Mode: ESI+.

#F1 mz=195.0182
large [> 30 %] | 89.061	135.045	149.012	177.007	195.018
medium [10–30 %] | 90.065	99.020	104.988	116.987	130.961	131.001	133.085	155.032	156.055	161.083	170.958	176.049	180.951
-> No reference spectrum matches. Formula: undetermined. Mass differences fit H2O to 177.007, CH2O2 to 149.012, CH2O2 + H2O to 131.001. Retention 84 s.

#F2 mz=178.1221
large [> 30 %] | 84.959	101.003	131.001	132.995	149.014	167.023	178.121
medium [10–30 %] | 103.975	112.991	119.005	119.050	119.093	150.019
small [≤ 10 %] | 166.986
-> Ion formula probably C11H16NO+. A better scan would help confirm this. Some main peaks are unassigned, so the spectrum may be mixed. Retention 88 s.

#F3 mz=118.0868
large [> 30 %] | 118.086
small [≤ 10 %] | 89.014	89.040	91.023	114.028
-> Ion formula C5H12NO2+; adduct and structure open. A better scan would help confirm this. Retention 137 s.

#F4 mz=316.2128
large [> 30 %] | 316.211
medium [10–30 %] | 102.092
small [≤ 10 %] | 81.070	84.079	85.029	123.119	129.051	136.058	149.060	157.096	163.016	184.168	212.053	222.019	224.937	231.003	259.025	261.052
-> Ion formula probably C16H30NO5+. A better scan would help confirm this. Retention 124 s.

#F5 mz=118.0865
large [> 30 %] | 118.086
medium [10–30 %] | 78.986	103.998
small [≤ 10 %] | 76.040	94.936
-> Ion formula probably C5H12NO2+. Retention 91 s.

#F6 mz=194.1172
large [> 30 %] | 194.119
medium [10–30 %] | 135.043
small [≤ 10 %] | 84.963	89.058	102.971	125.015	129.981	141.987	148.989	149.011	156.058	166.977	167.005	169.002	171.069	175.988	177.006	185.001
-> Ion formula C11H16NO2+; adduct and structure open. Retention 18 s.

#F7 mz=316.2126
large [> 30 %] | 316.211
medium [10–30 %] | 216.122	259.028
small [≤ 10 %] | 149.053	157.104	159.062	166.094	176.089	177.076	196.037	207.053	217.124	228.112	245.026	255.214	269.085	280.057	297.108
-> Ion formula probably C16H30NO5+. A better scan would help confirm this. Retention 121 s.

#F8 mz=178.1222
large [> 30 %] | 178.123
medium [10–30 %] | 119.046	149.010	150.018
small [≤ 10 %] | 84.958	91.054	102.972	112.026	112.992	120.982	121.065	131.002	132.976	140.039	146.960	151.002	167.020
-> Ion formula C11H16NO+; adduct and structure open. A better scan would help confirm this. Retention 98 s.

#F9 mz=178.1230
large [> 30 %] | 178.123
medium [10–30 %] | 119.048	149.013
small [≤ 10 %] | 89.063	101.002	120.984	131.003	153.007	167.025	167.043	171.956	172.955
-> Ion formula probably C11H16NO+. A better scan would help confirm this. Retention 110 s.

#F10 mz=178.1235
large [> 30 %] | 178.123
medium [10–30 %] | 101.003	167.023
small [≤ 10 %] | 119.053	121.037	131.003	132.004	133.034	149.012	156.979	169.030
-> Ion formula probably C11H16NO+. A better scan would help confirm this. Retention 101 s.

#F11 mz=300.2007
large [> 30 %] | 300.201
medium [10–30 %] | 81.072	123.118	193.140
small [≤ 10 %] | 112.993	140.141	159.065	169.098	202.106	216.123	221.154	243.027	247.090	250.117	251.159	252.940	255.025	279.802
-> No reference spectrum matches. Formula: undetermined. Small ions: 123.118 C9H15+. Retention 124 s.

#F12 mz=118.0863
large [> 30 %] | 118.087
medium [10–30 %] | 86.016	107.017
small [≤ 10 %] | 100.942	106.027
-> Ion formula probably C5H12NO2+. Retention 109 s.

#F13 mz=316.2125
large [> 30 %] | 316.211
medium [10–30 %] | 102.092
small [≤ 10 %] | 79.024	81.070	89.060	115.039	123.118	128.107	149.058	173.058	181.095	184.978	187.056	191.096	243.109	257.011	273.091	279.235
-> Ion formula probably C16H30NO5+. A better scan would help confirm this. Estimated probability 0.75. Retention 123 s.
Fragment ions: 316.211 C16H30NO5+ precursor | 149.058 C9H9O2+ | 128.107 C7H14NO+ | 115.039 C5H7O3+ | 102.092 C5H12NO+ | 89.060 C4H9O2+ | 81.070 C6H9+
Possible structures for C16H29NO5 [M+H]+ (probability): COC(=O)CCC(=O)OCCN1C(C)(C)CC(O)CC1(C)C (0.15) | C=C(CC(=O)OC)OOCCN1C(C)(C)CC(O)CC1(C)C (0.10) | other (0.75)

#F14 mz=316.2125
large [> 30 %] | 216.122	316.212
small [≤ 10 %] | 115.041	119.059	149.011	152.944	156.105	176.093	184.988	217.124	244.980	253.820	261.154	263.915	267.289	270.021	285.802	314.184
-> Tentatively COC(=O)CCC(=O)OCCN1C(C)(C)CC(O)CC1(C)C (C16H29NO5, [M+H]+). A better scan would help confirm this. Estimated probability 0.54. Retention 120 s.
Fragment ions: 316.212 C16H30NO5+ precursor | 216.122 C10H18NO4+
Possible structures for C16H29NO5 [M+H]+ (probability): COC(=O)CCC(=O)OCCN1C(C)(C)CC(O)CC1(C)C (0.54) | C=C(CC(=O)OC)OOCCN1C(C)(C)CC(O)CC1(C)C (0.05) | other (0.41)

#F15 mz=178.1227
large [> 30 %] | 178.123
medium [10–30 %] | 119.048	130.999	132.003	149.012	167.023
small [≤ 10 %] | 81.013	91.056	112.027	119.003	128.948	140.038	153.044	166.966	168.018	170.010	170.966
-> Ion formula C11H16NO+; adduct and structure open. A better scan would help confirm this. Retention 100 s.

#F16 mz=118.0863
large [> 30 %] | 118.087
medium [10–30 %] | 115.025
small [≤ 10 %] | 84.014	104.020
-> Ion formula probably C5H12NO2+. Retention 105 s.

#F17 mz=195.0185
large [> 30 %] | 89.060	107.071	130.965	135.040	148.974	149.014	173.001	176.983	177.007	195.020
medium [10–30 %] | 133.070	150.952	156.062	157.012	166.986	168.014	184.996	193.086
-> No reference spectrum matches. Ranked ion formulas (unconfirmed): C8H9ClNaO2+ 0.11. Mass differences fit H2O to 177.007, C2H4 to 166.986, CH2O2 to 149.014. Retention 86 s.

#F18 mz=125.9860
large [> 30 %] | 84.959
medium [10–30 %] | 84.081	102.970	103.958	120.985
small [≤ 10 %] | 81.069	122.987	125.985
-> Likely calcium adduct ion: CaC3H4NO2+. Estimated probability 0.65. Retention 95 s.

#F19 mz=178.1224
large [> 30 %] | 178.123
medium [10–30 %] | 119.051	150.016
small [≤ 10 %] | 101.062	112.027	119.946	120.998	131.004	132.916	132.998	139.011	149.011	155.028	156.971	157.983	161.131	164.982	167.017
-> Ion formula C11H16NO+; adduct and structure open. A better scan would help confirm this. Retention 111 s.

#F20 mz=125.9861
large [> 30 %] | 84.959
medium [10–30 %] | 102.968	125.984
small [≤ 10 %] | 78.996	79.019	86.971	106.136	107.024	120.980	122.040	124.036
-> Likely calcium adduct ion: CaC3H4NO2+. Estimated probability 0.65. Retention 93 s.

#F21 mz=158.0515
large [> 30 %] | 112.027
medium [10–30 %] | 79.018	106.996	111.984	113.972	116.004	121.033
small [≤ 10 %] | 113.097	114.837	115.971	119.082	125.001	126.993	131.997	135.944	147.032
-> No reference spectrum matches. Formula: undetermined. Mass differences fit C3H6 to 116.004. Retention 44 s.

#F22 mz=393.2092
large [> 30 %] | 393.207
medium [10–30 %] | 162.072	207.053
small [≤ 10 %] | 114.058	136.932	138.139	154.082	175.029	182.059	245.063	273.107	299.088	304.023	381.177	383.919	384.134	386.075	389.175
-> Ion formula C16H34NaO9+; adduct and structure open. This ion alone may not settle the call. Retention 125 s.

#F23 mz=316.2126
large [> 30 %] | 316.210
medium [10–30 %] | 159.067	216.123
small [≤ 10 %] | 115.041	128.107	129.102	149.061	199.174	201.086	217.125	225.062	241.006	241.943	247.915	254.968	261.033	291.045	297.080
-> Ion formula probably C16H30NO5+. A better scan would help confirm this. Retention 118 s.

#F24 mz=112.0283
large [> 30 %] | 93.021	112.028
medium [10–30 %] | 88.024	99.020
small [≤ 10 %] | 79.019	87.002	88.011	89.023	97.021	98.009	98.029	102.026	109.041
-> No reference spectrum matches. Formula: undetermined. Retention 113 s.

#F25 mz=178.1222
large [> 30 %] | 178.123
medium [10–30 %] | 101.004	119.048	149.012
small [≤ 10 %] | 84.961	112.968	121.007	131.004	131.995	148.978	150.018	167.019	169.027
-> Ion formula probably C11H16NO+. Retention 18 s.

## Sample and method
Acquired on: maXis
Run type: blank
Project: CalTech murine model autism study
